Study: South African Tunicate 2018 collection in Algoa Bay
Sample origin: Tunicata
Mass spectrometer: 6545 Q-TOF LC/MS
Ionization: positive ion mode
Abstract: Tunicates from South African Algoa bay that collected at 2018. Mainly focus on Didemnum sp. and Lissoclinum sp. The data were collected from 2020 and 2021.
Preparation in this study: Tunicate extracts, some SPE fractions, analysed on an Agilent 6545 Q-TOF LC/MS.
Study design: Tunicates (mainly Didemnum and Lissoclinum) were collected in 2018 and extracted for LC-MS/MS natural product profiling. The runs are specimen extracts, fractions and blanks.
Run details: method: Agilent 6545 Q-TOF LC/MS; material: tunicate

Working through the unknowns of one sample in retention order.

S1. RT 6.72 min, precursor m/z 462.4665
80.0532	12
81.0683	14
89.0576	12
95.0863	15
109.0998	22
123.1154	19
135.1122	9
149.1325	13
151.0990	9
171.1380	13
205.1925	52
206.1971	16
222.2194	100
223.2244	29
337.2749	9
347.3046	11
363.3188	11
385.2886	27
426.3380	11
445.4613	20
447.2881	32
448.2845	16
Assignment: Ion formula probably C31H60NO+. A better scan would help confirm this. Some main peaks are unassigned, so the spectrum may be mixed.

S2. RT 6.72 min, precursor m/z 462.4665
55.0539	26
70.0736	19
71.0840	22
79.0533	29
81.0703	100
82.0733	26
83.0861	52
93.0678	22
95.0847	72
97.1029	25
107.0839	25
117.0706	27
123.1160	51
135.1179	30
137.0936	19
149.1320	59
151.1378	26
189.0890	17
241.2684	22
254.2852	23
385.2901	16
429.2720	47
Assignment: Ion formula probably C31H60NO+. A better scan would help confirm this.

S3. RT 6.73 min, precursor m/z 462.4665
55.0536	17	C4H7+
57.0694	24	C4H9+
69.0682	29
70.0676	19
71.0848	22	C5H11+
81.0688	98	C6H9+
82.0726	20
84.0809	20	C5H10N+
93.0688	51	C7H9+
95.0853	96	C7H11+
97.1005	36	C7H13+
107.0849	30	C8H11+
109.1006	100	C8H13+
121.1015	36	C9H13+
124.1202	20
126.0221	22
135.1158	67	C10H15+
149.1321	87	C11H17+
150.1359	30
163.1459	24
205.1942	46	C15H25+
444.4518	24
Assignment: Ion C31H60NO+, likely [M+H]+ of C31H59NO; structure open. A better scan would help confirm this. Estimated probability 0.70.
Possible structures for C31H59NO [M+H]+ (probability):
- 1-[2-(methylamino)-2-adamantyl]icosan-2-ol, CCCCCCCCCCCCCCCCCCC(O)CC1(NC)C2CC3CC(C2)CC1C3, p=24%
- C=CCC=CCCCCCCCCC(CCCCCCCCC=CCC)OCCCN(C)C, p=4%
- not listed, p=72%

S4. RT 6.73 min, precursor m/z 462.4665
55.0546	9	C4H7+
56.0488	13	C3H6N+
67.0530	21	C5H7+
69.0687	11	C5H9+
73.0286	14
77.0375	14	C6H5+
79.0526	14
81.0694	100	C6H9+
82.0703	10
84.0807	6	C5H10N+
93.0700	25	C7H9+
95.0847	76	C7H11+
97.1002	13	C7H13+
105.0701	10	C8H9+
107.0851	46	C8H11+
108.0418	13
109.1004	51	C8H13+
121.1006	16	C9H13+
123.1155	11	C9H15+
135.1129	18
150.1341	10
164.1517	7
Assignment: Ion formula probably C31H60NO+. A better scan would help confirm this. Estimated probability 0.74.

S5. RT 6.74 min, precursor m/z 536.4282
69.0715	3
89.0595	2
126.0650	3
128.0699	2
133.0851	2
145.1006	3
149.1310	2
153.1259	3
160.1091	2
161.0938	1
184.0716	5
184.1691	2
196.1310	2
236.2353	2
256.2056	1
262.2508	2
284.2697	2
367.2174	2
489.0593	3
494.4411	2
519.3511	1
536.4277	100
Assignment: Small ions: 145.1006 C11H13+, 126.0650 C5H8N3O+, 89.0595 C4H9O2+. Commonly read as 89.0595 (polyethylene glycol unit), though other structures fit.

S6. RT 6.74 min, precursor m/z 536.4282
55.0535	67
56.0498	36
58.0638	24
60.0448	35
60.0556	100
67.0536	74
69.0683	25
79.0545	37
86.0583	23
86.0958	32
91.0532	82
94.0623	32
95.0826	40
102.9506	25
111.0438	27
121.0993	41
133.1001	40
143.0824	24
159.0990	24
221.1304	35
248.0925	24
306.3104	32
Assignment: Small ions: 133.1001 C10H13+, 111.0438 C6H7O2+, 91.0532 C7H7+, 86.0958 C5H12N+, 79.0545 C6H7+, 67.0536 C5H7+, 60.0448 C2H6NO+, 56.0498 C3H6N+, 55.0535 C4H7+. Commonly read as 91.0532 (benzyl or tropylium), 86.0958 (leucine or isoleucine immonium), though other structures fit.

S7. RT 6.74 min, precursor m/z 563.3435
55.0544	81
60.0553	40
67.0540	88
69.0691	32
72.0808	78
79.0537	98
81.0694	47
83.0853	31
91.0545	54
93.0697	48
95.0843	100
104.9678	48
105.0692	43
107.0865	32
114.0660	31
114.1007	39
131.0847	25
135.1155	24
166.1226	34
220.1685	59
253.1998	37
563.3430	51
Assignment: Small ions: 166.1226 C10H16NO+, 135.1155 C10H15+, 131.0847 C10H11+, 105.0692 C8H9+, 95.0843 C7H11+, 93.0697 C7H9+, 91.0545 C7H7+, 83.0853 C6H11+, 81.0694 C6H9+, 79.0537 C6H7+, 72.0808 C4H10N+, 69.0691 C5H9+, 67.0540 C5H7+, 55.0544 C4H7+. Commonly read as 91.0545 (benzyl or tropylium), though other structures fit. Tentative formulas, best first: C29H47N4O7+, score 0.27.

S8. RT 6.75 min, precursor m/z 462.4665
55.0534	18	C4H7+
57.0697	30	C4H9+
69.0702	33	C5H9+
81.0687	28	C6H9+
93.0692	17	C7H9+
95.0846	100	C7H11+
96.0888	16
105.0686	23	C8H9+
109.1002	68	C8H13+
110.1033	20
121.1004	21	C9H13+
123.1170	22	C9H15+
135.1157	30	C10H15+
149.1310	90	C11H17+
163.1480	27	C12H19+
169.0824	14
205.1934	50	C15H25+
206.1991	13
222.2183	14
240.2698	20
254.2825	19	C17H36N+
429.2729	15
Assignment: Ion formula probably C31H60NO+. Estimated probability 0.58.
Possible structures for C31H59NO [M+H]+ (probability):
- 1-[2-(methylamino)-2-adamantyl]icosan-2-ol, CCCCCCCCCCCCCCCCCCC(O)CC1(NC)C2CC3CC(C2)CC1C3, p=29%
- C=CCC=CCCCCCCCCC(CCCCCCCCC=CCC)OCCCN(C)C, p=4%
- not listed, p=67%

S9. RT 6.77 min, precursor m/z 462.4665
55.0531	13	C4H7+
67.0534	28	C5H7+
69.0692	35	C5H9+
72.0448	14	C3H6NO+
79.0556	21
81.0694	28	C6H9+
89.0596	18
93.0676	21
95.0854	62	C7H11+
96.0894	13
107.0852	54	C8H11+
109.1010	100	C8H13+
121.1003	41	C9H13+
123.1161	53	C9H15+
133.0998	13	C10H13+
135.1177	42
149.1319	89	C11H17+
150.1339	15
183.1172	14
205.1927	48
206.1934	13
254.2844	23	C17H36N+
Assignment: Ion formula probably C31H60NO+. A better scan would help confirm this. Estimated probability 0.81.
Possible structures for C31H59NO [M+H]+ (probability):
- 1-[2-(methylamino)-2-adamantyl]icosan-2-ol, CCCCCCCCCCCCCCCCCCC(O)CC1(NC)C2CC3CC(C2)CC1C3, p=21%
- CCCCC(CC)CC1CCC(C2CCC(C3CCC(CCC(N)O)CC3)C(CC)C2)CC1, p=4%
- not listed, p=75%

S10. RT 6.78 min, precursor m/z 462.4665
55.0545	71	C4H7+
57.0699	16	C4H9+
58.0645	8	C3H8N+
67.0550	37
69.0709	18
79.0540	51	C6H7+
81.0689	77	C6H9+
91.0532	30	C7H7+
93.0692	54	C7H9+
94.0735	8
95.0856	82	C7H11+
107.0852	100	C8H11+
109.1021	49
118.0709	12
119.0862	15
121.1010	30	C9H13+
123.1158	17	C9H15+
133.0931	8
135.1159	9	C10H15+
141.0463	8
149.1308	41
161.0267	8
Assignment: Ion formula probably C31H60NO+. A better scan would help confirm this. Estimated probability 0.81.

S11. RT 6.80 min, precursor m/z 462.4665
55.0542	19	C4H7+
57.0691	21	C4H9+
67.0555	13
81.0696	84	C6H9+
85.0276	16
87.0997	12
93.0698	31	C7H9+
95.0847	37	C7H11+
106.0715	13
107.0847	25	C8H11+
109.1016	31	C8H13+
121.1024	13
123.1148	30
133.9817	19
135.1176	40
137.1312	17	C10H17+
149.1309	100	C11H17+
150.1337	13
174.0717	16
205.1952	22	C15H25+
206.1953	18
404.3518	15
Assignment: Ion formula probably C31H60NO+. Estimated probability 0.58.

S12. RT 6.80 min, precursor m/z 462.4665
55.0538	63	C4H7+
56.0574	14
57.0687	12	C4H9+
67.0536	63	C5H7+
68.0580	13
69.0690	92	C5H9+
79.0536	40	C6H7+
81.0695	72	C6H9+
82.0722	13
91.0542	11	C7H7+
93.0688	68	C7H9+
94.0736	15
95.0848	100	C7H11+
96.0879	33
107.0837	51
109.1011	99	C8H13+
121.0995	13
123.1183	10
135.1166	12	C10H15+
136.1201	10
149.1329	29	C11H17+
163.1443	13
Assignment: Ion formula probably C31H60NO+. A better scan would help confirm this. Estimated probability 0.82.

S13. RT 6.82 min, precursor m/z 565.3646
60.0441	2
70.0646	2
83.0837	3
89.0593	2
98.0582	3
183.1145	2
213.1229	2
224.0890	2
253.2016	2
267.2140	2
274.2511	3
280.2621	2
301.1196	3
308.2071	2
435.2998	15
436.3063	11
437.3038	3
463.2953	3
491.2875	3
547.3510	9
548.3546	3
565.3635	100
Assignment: Mass differences fit H2O to 547.3510. Small ions: 89.0593 C4H9O2+, 70.0646 C4H8N+, 60.0441 C2H6NO+. Commonly read as 70.0646 (proline immonium), though other structures fit.

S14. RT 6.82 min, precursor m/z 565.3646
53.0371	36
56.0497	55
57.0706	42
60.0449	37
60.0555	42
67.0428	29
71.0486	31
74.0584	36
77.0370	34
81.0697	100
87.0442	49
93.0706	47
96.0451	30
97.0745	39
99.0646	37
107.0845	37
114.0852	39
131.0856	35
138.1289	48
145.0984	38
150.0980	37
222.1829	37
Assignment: Small ions: 131.0856 C10H11+, 107.0845 C8H11+, 87.0442 C4H7O2+, 81.0697 C6H9+, 60.0449 C2H6NO+, 56.0497 C3H6N+.

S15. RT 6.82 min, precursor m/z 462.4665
53.0391	10	C4H5+
55.0553	29
57.0707	34
62.0584	20
67.0547	62	C5H7+
69.0693	41	C5H9+
72.0452	14
72.0803	18	C4H10N+
77.0374	20	C6H5+
79.0544	15	C6H7+
83.0484	9	C5H7O+
93.0705	16	C7H9+
94.0640	19	C6H8N+
95.0849	100	C7H11+
105.0682	16
107.0869	26
109.1018	31
133.1003	13	C10H13+
135.1163	20	C10H15+
150.1351	22
214.1580	9
449.2996	12
Assignment: Ion formula probably C31H60NO+. Estimated probability 0.58.

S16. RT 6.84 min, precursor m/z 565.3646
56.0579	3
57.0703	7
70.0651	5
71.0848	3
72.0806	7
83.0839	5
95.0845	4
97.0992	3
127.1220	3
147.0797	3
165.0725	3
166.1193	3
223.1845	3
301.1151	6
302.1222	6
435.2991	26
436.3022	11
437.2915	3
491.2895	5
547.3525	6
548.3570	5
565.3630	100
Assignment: Mass differences fit H2O to 547.3525. Small ions: 127.1220 C7H15N2+, 95.0845 C7H11+, 72.0806 C4H10N+, 71.0848 C5H11+, 70.0651 C4H8N+, 57.0703 C4H9+. Commonly read as 70.0651 (proline immonium), though other structures fit.

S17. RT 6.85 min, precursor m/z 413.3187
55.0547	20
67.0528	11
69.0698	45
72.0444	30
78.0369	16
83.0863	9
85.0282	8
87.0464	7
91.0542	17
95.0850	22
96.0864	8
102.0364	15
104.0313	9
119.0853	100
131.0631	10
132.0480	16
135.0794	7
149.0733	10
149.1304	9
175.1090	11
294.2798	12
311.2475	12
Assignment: Small ions: 119.0853 C9H11+, 95.0850 C7H11+, 91.0542 C7H7+, 85.0282 C4H5O2+, 72.0444 C3H6NO+, 69.0698 C5H9+, 55.0547 C4H7+. Commonly read as 91.0542 (benzyl or tropylium), though other structures fit.

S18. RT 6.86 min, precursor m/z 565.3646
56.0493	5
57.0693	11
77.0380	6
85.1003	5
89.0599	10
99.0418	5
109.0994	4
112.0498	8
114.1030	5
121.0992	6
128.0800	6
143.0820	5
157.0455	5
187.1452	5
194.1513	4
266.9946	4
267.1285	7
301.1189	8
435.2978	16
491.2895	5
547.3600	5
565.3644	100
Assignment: Small ions: 112.0498 C4H6N3O+, 89.0599 C4H9O2+, 85.1003 C6H13+, 77.0380 C6H5+, 57.0693 C4H9+, 56.0493 C3H6N+. Commonly read as 89.0599 (polyethylene glycol unit), though other structures fit.

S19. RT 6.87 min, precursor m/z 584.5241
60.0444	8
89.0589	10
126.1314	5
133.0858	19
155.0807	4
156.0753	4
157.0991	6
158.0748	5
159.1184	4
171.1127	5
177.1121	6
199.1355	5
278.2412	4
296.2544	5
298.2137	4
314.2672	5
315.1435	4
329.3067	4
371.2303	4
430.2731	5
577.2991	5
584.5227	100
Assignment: Small ions: 156.0753 C6H10N3O2+, 133.0858 C6H13O3+, 89.0589 C4H9O2+, 60.0444 C2H6NO+. Commonly read as 133.0858 (polyethylene glycol unit), 89.0589 (polyethylene glycol unit), though other structures fit.

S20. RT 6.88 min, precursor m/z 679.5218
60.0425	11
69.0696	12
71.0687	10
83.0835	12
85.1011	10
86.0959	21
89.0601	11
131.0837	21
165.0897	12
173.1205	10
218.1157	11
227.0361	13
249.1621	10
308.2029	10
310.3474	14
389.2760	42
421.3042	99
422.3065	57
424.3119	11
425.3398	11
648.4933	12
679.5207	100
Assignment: Small ions: 89.0601 C4H9O2+, 86.0959 C5H12N+, 85.1011 C6H13+, 69.0696 C5H9+. Commonly read as 86.0959 (leucine or isoleucine immonium), though other structures fit.

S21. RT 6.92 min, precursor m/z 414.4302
57.0708	5
58.0656	3
71.0866	3
74.0597	100	C3H8NO+
75.0632	9
85.1006	4	C6H13+
89.0598	4
92.0710	3
119.0851	18
414.4297	32	precursor
Assignment: Ion formula probably C26H56NO2+. Estimated probability 0.85.

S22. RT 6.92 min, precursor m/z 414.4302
56.0498	25	C3H6N+
57.0332	10	C3H5O+
57.0702	22	C4H9+
69.0690	14	C5H9+
70.0372	5
71.0845	18	C5H11+
72.0891	5
73.0283	7	C3H5O2+
74.0598	100	C3H8NO+
75.0431	9	C3H7O2+
75.0639	12
79.0531	5	C6H7+
85.1002	11	C6H13+
86.1032	4
92.0689	12
109.1012	8	C8H13+
119.0850	65
121.0886	6
133.0625	5
149.1267	7
158.1067	7
177.0547	6
Assignment: Ion C26H56NO2+, likely [M+H]+ of C26H55NO2; structure open. Estimated probability 0.77.
